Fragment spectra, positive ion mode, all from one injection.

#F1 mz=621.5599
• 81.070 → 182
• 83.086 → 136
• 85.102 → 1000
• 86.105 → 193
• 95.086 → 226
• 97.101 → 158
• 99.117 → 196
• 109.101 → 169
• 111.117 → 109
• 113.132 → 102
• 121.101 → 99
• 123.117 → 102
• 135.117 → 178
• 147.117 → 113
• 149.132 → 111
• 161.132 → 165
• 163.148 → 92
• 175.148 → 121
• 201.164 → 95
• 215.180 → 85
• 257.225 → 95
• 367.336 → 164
Ranked ion formulas (unconfirmed): C43H73O2+ 0.91. If C43H73O2+: assigned ions: 367.336 C27H43+, 215.180 C16H23+, 201.164 C15H21+, 175.148 C13H19+, 163.148 C12H19+, 161.132 C12H17+, 149.132 C11H17+, 147.117 C11H15+, 135.117 C10H15+, 123.117 C9H15+, 121.101 C9H13+, 113.132 C8H17+, 111.117 C8H15+, 109.101 C8H13+, 99.117 C7H15+, 97.101 C7H13+, 95.086 C7H11+, 85.102 C6H13+, 83.086 C6H11+, 81.070 C6H9+. The spectrum may be mixed. It comes off at 18.5 min. CE 25.

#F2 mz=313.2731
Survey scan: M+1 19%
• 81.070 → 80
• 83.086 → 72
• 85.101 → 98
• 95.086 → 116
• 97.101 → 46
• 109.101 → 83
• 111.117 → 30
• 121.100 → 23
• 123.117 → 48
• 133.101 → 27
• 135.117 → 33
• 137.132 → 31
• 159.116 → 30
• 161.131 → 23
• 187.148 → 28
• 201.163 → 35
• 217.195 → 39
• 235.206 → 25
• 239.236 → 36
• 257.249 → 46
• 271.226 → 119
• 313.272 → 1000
Composition C19H37O3+; not identified further. May be an in-source fragment. It comes off at 18.5 min. CE 25.
Annotated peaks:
- 81.070 C6H9+
- 83.086 C6H11+
- 85.101 C6H13+
- 95.086 C7H11+
- 97.101 C7H13+
- 109.101 C8H13+
- 111.117 C8H15+
- 123.117 C9H15+
- 133.101 C10H13+
- 135.117 C10H15+
- 137.132 C10H17+
- 159.116 C12H15+
- 217.195 C16H25+
- 235.206 C16H27O+
- 257.249 C16H33O2+
- 313.272 precursor

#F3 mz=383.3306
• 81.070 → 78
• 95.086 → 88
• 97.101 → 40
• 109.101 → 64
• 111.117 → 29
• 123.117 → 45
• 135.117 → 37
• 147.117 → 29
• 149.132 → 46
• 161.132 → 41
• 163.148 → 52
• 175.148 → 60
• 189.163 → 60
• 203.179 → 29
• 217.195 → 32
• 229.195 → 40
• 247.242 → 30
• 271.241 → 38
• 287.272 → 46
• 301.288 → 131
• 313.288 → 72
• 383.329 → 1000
Composition C27H43O+; not identified further. This scan alone may not settle the call. The spectrum may be mixed. It comes off at 18.5 min. CE 25.
Candidates, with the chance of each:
- CC(C)CCCC(C)C1CCC2C3=CC=C4CC(=O)CCC4(C)C3CCC21C as [M+H]+, p=0.05
- CC(C)CCCC(C)C1CCC2C3CC(O)C4=CC(=O)CCC4(C)C3CCC12C as [M+H-H2O]+, p=0.03
- phenyl henicos-4-enoate, CCCCCCCCCCCCCCCCC=CCCC(=O)Oc1ccccc1 as [M+H-H2O]+, p=0.03
- other, p=0.89
Annotated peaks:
- 81.070 C6H9+
- 95.086 C7H11+
- 97.101 C7H13+
- 109.101 C8H13+
- 111.117 C8H15+
- 123.117 C9H15+
- 135.117 C10H15+
- 147.117 C11H15+
- 149.132 C11H17+
- 161.132 C12H17+
- 163.148 C12H19+
- 175.148 C13H19+
- 189.163 C14H21+
- 203.179 C15H23+
- 217.195 C16H25+
- 229.195 C17H25+
- 247.242 C18H31+
- 271.241 C20H31+
- 301.288 C22H37+
- 313.288 C23H37+
- 383.329 precursor

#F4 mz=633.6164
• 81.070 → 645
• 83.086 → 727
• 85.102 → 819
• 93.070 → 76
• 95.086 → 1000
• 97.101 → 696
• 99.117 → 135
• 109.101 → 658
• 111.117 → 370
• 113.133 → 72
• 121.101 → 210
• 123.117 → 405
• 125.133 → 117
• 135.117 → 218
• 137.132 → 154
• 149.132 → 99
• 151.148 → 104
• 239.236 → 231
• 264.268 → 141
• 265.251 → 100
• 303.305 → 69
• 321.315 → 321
Ranked ion formulas (unconfirmed): C42H81O3+ 0.90. If right, neutral C42H80O3, [M+H]+. If C42H81O3+: fragment formulas: 321.315 C22H41O+, 303.305 C22H39+, 239.236 C16H31O+, 151.148 C11H19+, 149.132 C11H17+, 137.132 C10H17+, 135.117 C10H15+, 125.133 C9H17+, 123.117 C9H15+, 121.101 C9H13+, 113.133 C8H17+, 111.117 C8H15+, 109.101 C8H13+, 99.117 C7H15+, 97.101 C7H13+, 95.086 C7H11+, 93.070 C7H9+, 85.102 C6H13+, 83.086 C6H11+, 81.070 C6H9+. The spectrum may be mixed. It comes off at 18.6 min. CE 25.

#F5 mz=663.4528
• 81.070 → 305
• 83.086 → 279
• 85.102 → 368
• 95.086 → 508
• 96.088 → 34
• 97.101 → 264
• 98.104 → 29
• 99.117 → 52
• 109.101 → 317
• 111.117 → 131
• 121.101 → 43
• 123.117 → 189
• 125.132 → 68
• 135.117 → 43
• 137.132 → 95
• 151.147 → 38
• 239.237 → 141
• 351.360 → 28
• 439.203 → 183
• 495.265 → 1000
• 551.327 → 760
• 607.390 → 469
Tentative composition C42H64O4P+. This spectrum alone may not be enough to confirm it. The spectrum may be mixed. It comes off at 18.4 min. CE 25.
Candidates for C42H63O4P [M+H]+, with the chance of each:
- Tris(2,4-di-tert-butylphenyl)phosphate, CC(C)(C)c1ccc(OP(=O)(Oc2ccc(C(C)(C)C)cc2C(C)(C)C)Oc2ccc(C(C)(C)C)cc2C(C)(C)C)c(C(C)(C)C)c1, p=0.36
- tris(3,5-ditert-butylphenyl) phosphate, CC(C)(C)c1cc(OP(=O)(Oc2cc(C(C)(C)C)cc(C(C)(C)C)c2)Oc2cc(C(C)(C)C)cc(C(C)(C)C)c2)cc(C(C)(C)C)c1, p=0.08
- other, p=0.56
Annotated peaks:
- 81.070 C6H9+
- 83.086 C6H11+
- 85.102 C6H13+
- 95.086 C7H11+
- 97.101 C7H13+
- 99.117 C7H15+
- 109.101 C8H13+
- 111.117 C8H15+
- 121.101 C9H13+
- 123.117 C9H15+
- 125.132 C9H17+
- 135.117 C10H15+
- 137.132 C10H17+
- 239.237 C16H31O+
- 439.203 C26H32O4P+
- 495.265 C30H40O4P+
- 551.327 C34H48O4P+
- 607.390 C38H56O4P+

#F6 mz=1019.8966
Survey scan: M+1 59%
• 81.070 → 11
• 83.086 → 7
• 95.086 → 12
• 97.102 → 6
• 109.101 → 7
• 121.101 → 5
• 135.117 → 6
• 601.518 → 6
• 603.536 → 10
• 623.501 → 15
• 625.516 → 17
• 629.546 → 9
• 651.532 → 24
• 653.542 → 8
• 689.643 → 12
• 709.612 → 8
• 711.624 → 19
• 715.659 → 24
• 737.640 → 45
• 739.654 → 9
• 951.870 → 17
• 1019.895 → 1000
Tentative composition C65H120NaO6+. It comes off at 18.6 min. CE 25.
Annotated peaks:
- 81.070 C6H9+
- 83.086 C6H11+
- 95.086 C7H11+
- 97.102 C7H13+
- 109.101 C8H13+
- 121.101 C9H13+
- 135.117 C10H15+
- 603.536 C39H71O4+
- 623.501 C39H68NaO4+
- 625.516 C39H70NaO4+
- 651.532 C41H72NaO4+
- 737.640 C47H86NaO4+
- 951.870 C61H116NaO5+
- 1019.895 precursor

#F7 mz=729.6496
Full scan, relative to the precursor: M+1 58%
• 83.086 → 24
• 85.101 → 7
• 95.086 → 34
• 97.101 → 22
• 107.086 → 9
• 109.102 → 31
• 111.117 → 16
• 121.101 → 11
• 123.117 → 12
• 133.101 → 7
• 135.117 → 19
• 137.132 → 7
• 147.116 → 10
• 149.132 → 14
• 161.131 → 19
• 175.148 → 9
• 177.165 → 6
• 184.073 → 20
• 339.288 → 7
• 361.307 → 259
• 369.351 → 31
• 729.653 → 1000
Tentatively the lipid CE 22:1 (C49H86O2, [M+Na]+). It comes off at 18.5 min. CE 25.
Annotated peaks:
- 83.086 C6H11+
- 95.086 C7H11+
- 97.101 C7H13+
- 109.102 C8H13+
- 111.117 C8H15+
- 121.101 C9H13+
- 123.117 C9H15+
- 135.117 C10H15+
- 149.132 C11H17+
- 361.307 C22H42NaO2+
- 369.351 C27H45+
- 729.653 precursor

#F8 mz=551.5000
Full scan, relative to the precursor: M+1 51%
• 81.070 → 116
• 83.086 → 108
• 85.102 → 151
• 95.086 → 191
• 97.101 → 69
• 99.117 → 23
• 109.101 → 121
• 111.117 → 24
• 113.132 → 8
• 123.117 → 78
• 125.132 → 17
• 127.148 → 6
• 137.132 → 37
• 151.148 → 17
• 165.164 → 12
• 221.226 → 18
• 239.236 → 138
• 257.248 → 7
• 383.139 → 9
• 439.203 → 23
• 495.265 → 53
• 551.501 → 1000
Composition C35H67O4+; not identified further. Class: Glycerolipids. It comes off at 18.5 min. CE 25.
Annotated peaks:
- 81.070 C6H9+
- 83.086 C6H11+
- 85.102 C6H13+
- 95.086 C7H11+
- 97.101 C7H13+
- 99.117 C7H15+
- 109.101 C8H13+
- 111.117 C8H15+
- 113.132 C8H17+
- 123.117 C9H15+
- 125.132 C9H17+
- 137.132 C10H17+
- 151.148 C11H19+
- 165.164 C12H21+
- 221.226 C16H29+
- 239.236 C16H31O+
- 551.501 precursor

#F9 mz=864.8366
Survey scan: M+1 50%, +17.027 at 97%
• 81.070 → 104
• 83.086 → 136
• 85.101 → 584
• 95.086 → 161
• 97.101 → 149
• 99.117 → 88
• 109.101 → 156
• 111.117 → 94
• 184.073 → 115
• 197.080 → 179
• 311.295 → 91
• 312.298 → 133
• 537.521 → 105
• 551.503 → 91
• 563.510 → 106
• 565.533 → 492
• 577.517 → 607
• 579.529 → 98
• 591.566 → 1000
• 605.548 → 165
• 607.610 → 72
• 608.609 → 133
Tentative composition C55H110NO5+. This scan alone may not settle the call. It comes off at 18.5 min. CE 25.

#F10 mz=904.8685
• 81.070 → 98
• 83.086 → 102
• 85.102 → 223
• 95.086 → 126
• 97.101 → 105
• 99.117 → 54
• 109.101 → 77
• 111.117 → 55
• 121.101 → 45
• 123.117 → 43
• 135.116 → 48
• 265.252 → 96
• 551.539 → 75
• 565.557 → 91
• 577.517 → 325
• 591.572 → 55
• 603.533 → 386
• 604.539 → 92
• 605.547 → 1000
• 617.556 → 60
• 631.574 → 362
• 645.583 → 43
Tentative composition C58H114NO5+. This ion alone may not settle the call. The spectrum may be mixed. It comes off at 18.4 min. CE 25.

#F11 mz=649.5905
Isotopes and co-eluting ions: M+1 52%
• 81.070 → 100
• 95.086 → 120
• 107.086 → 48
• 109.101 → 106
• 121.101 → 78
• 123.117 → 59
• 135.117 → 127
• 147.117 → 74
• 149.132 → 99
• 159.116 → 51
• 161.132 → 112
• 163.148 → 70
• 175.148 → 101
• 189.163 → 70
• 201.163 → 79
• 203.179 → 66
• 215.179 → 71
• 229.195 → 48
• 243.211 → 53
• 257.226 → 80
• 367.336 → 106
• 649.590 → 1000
Tentative composition C45H77O2+. It comes off at 18.5 min. CE 25.
Annotated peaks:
- 81.070 C6H9+
- 95.086 C7H11+
- 107.086 C8H11+
- 109.101 C8H13+
- 121.101 C9H13+
- 123.117 C9H15+
- 135.117 C10H15+
- 147.117 C11H15+
- 149.132 C11H17+
- 159.116 C12H15+
- 161.132 C12H17+
- 163.148 C12H19+
- 175.148 C13H19+
- 189.163 C14H21+
- 201.163 C15H21+
- 203.179 C15H23+
- 215.179 C16H23+
- 229.195 C17H25+
- 243.211 C18H27+
- 257.226 C19H29+
- 367.336 C27H43+
- 649.590 precursor

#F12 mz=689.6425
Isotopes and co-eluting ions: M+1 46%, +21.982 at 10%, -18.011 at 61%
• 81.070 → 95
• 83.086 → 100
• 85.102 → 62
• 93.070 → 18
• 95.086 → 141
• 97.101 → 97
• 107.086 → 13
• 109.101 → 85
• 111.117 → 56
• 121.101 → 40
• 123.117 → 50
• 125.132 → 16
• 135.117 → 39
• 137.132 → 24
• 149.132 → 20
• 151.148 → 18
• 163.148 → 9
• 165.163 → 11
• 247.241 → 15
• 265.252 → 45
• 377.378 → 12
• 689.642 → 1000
Tentative composition C45H85O4+. It comes off at 18.4 min. CE 25.
Annotated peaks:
- 81.070 C6H9+
- 83.086 C6H11+
- 85.102 C6H13+
- 93.070 C7H9+
- 95.086 C7H11+
- 97.101 C7H13+
- 107.086 C8H11+
- 109.101 C8H13+
- 111.117 C8H15+
- 121.101 C9H13+
- 123.117 C9H15+
- 125.132 C9H17+
- 135.117 C10H15+
- 137.132 C10H17+
- 149.132 C11H17+
- 151.148 C11H19+
- 163.148 C12H19+
- 165.163 C12H21+
- 247.241 C18H31+
- 265.252 C18H33O+
- 377.378 C26H49O+
- 689.642 precursor

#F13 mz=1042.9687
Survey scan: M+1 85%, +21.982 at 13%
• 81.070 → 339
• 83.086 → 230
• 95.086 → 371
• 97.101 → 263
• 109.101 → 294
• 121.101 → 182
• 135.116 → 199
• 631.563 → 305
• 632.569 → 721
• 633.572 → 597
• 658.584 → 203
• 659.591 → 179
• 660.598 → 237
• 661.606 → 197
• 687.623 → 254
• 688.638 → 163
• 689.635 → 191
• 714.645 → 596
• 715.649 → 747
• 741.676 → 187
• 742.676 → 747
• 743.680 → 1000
Tentative composition C67H128NO6+. It comes off at 18.4 min. CE 25.

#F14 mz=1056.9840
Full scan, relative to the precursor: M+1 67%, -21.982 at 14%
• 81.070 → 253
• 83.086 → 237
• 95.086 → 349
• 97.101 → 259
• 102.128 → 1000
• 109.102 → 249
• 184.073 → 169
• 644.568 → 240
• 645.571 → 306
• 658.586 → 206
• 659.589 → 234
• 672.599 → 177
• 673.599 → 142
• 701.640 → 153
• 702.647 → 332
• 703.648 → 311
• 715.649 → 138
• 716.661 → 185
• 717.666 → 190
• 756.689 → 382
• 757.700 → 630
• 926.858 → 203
Tentative composition C68H130NO6+. It comes off at 18.6 min. CE 25.
Annotated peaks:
- 81.070 C6H9+
- 83.086 C6H11+
- 95.086 C7H11+
- 97.101 C7H13+
- 109.102 C8H13+
- 184.073 C9H12O4+•
- 645.571 C41H75NO4+•
- 673.599 C43H79NO4+•
- 703.648 C45H85NO4+•
- 715.649 C46H85NO4+•
- 756.689 C49H90NO4+

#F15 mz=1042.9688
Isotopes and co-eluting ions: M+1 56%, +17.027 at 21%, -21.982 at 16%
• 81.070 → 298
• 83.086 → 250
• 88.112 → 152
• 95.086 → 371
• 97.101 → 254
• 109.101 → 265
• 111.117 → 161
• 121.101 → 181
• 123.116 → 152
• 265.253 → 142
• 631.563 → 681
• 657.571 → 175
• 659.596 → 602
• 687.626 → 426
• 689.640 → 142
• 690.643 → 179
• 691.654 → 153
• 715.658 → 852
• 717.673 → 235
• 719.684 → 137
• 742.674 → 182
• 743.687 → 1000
Composition C67H128NO6+; not identified further. This scan alone may not settle the call. It comes off at 18.6 min. CE 25.

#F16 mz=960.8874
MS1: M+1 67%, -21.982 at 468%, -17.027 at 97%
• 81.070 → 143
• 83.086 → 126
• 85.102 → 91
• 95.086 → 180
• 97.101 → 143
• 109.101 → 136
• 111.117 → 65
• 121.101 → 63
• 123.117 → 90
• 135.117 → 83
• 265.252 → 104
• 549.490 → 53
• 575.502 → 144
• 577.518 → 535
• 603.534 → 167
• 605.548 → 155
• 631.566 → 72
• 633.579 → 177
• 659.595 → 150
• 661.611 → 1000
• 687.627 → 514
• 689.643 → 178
By mass alone: 135.117 C10H15+, 123.117 C9H15+, 121.101 C9H13+, 111.117 C8H15+, 109.101 C8H13+, 97.101 C7H13+, 95.086 C7H11+, 85.102 C6H13+, 83.086 C6H11+, 81.070 C6H9+. It comes off at 18.6 min. CE 25.

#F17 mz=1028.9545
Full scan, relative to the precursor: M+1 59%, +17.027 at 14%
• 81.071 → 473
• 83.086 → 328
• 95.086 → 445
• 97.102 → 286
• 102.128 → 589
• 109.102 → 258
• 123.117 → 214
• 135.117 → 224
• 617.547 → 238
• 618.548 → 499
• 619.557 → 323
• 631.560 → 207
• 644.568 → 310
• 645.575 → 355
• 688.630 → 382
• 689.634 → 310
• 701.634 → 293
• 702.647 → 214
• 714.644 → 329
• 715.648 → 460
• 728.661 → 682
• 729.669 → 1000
Tentative composition C66H126NO6+. It comes off at 18.4 min. CE 25.
Annotated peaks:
- 81.071 C6H9+
- 83.086 C6H11+
- 95.086 C7H11+
- 97.102 C7H13+
- 109.102 C8H13+
- 123.117 C9H15+
- 135.117 C10H15+
- 618.548 C39H72NO4+
- 689.634 C44H83NO4+•
- 701.634 C45H83NO4+•
- 715.648 C46H85NO4+•

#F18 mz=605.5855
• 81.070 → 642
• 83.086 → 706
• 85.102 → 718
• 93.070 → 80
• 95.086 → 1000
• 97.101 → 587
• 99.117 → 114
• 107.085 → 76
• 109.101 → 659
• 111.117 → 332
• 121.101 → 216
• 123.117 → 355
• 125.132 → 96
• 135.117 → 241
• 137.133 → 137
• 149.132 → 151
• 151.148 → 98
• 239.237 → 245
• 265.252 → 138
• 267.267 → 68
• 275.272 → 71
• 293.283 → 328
Ranked ion formulas (unconfirmed): C40H77O3+ 0.91. If right, neutral C40H76O3, [M+H]+. If C40H77O3+: fragment formulas: 293.283 C20H37O+, 265.252 C18H33O+, 239.237 C16H31O+, 151.148 C11H19+, 149.132 C11H17+, 137.133 C10H17+, 135.117 C10H15+, 125.132 C9H17+, 123.117 C9H15+, 121.101 C9H13+, 111.117 C8H15+, 109.101 C8H13+, 107.085 C8H11+, 99.117 C7H15+, 97.101 C7H13+, 95.086 C7H11+, 93.070 C7H9+, 85.102 C6H13+, 83.086 C6H11+, 81.070 C6H9+. The spectrum may be mixed. It comes off at 18.4 min. CE 25.

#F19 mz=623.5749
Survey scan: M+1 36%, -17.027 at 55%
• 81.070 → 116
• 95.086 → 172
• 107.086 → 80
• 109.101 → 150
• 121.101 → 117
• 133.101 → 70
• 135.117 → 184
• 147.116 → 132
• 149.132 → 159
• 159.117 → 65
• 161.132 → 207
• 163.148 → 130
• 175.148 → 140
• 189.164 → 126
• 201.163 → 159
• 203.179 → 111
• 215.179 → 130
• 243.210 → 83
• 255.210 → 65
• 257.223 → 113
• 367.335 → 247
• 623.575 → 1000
Tentative composition C43H75O2+. It comes off at 18.6 min. CE 25.
Annotated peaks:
- 81.070 C6H9+
- 95.086 C7H11+
- 107.086 C8H11+
- 109.101 C8H13+
- 121.101 C9H13+
- 133.101 C10H13+
- 135.117 C10H15+
- 147.116 C11H15+
- 149.132 C11H17+
- 159.117 C12H15+
- 161.132 C12H17+
- 163.148 C12H19+
- 175.148 C13H19+
- 189.164 C14H21+
- 201.163 C15H21+
- 203.179 C15H23+
- 215.179 C16H23+
- 243.210 C18H27+
- 255.210 C19H27+
- 623.575 precursor

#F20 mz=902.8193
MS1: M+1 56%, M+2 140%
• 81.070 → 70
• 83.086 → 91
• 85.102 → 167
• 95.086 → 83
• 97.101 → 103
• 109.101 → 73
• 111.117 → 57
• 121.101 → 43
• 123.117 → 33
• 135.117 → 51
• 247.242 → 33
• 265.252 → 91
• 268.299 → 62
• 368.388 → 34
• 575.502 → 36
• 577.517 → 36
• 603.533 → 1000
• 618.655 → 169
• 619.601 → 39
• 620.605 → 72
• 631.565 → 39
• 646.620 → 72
By mass alone: 135.117 C10H15+, 111.117 C8H15+, 109.101 C8H13+, 97.101 C7H13+, 95.086 C7H11+, 85.102 C6H13+, 83.086 C6H11+, 81.070 C6H9+. It comes off at 18.4 min. CE 25.

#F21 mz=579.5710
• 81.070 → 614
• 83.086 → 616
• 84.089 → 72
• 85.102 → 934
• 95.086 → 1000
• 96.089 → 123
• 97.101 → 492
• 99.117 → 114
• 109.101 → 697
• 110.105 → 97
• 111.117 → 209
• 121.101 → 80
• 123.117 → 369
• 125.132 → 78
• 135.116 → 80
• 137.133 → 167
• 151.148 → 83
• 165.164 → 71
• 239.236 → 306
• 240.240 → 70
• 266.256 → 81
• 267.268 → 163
Ranked ion formulas (unconfirmed): C38H75O3+ 0.73. If right, neutral C38H74O3, [M+H]+. If C38H75O3+: main product ions: 267.268 C18H35O+, 239.236 C16H31O+, 165.164 C12H21+, 151.148 C11H19+, 137.133 C10H17+, 135.116 C10H15+, 125.132 C9H17+, 123.117 C9H15+, 121.101 C9H13+, 111.117 C8H15+, 109.101 C8H13+, 99.117 C7H15+, 97.101 C7H13+, 95.086 C7H11+, 85.102 C6H13+, 83.086 C6H11+, 81.070 C6H9+. The spectrum may be mixed. It comes off at 18.5 min. CE 25.

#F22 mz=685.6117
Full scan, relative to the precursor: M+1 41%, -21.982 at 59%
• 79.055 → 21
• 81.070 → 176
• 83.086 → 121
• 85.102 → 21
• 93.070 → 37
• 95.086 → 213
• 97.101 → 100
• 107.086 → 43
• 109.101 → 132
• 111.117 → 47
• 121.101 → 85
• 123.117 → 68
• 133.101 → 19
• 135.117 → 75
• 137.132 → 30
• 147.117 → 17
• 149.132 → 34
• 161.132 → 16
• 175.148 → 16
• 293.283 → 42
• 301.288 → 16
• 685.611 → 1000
Composition C45H81O4+; not identified further. Class: Glycerolipids. This scan alone may not settle the call. It comes off at 18.4 min. CE 25.
Annotated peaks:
- 79.055 C6H7+
- 81.070 C6H9+
- 83.086 C6H11+
- 85.102 C6H13+
- 93.070 C7H9+
- 95.086 C7H11+
- 97.101 C7H13+
- 107.086 C8H11+
- 109.101 C8H13+
- 111.117 C8H15+
- 121.101 C9H13+
- 123.117 C9H15+
- 133.101 C10H13+
- 135.117 C10H15+
- 137.132 C10H17+
- 147.117 C11H15+
- 149.132 C11H17+
- 161.132 C12H17+
- 175.148 C13H19+
- 293.283 C20H37O+
- 685.611 precursor

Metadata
Organism: Homo sapiens
Acquired on: ABI Sciex 6600 TripleTOF
Genotype: circLARP2 knockout
Strain: PLC/PRF/5 (PLC) hepatocellular carcinoma cell line
Material: Cultured cells
Sample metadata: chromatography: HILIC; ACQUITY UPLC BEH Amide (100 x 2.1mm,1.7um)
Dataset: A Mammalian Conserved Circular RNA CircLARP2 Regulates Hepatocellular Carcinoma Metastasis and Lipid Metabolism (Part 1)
